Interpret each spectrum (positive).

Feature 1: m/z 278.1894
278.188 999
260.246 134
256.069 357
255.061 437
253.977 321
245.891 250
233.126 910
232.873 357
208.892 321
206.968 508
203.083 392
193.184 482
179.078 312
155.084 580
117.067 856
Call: Best ion formula, uncertain: C20H24N+. Some main peaks are unassigned, so the spectrum may be mixed. RT 9.1 min.

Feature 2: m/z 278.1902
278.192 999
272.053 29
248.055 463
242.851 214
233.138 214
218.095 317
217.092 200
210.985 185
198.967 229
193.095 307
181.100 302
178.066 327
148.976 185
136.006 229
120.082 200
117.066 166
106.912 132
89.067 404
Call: Best ion formula, uncertain: C20H24N+. This scan alone may not settle the call. Some main peaks are unassigned, so the spectrum may be mixed. RT 9.0 min.

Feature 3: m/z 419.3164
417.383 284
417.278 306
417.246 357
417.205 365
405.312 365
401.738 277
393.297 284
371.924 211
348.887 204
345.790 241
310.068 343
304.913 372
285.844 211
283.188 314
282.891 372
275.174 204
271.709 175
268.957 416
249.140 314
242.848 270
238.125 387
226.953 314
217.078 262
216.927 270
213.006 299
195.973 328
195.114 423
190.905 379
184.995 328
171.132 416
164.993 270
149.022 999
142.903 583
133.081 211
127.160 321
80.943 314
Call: Best ion formula, uncertain: C26H43O4+. This scan alone may not settle the call. Some main peaks are unassigned, so the spectrum may be mixed. RT 9.1 min.

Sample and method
Acquired on: maXis
Study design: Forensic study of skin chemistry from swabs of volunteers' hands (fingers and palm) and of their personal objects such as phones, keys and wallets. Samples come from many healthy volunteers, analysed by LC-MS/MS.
Method: C18 reverse phase, ESI positive, maXis Impact HD
Run type: blank
Title: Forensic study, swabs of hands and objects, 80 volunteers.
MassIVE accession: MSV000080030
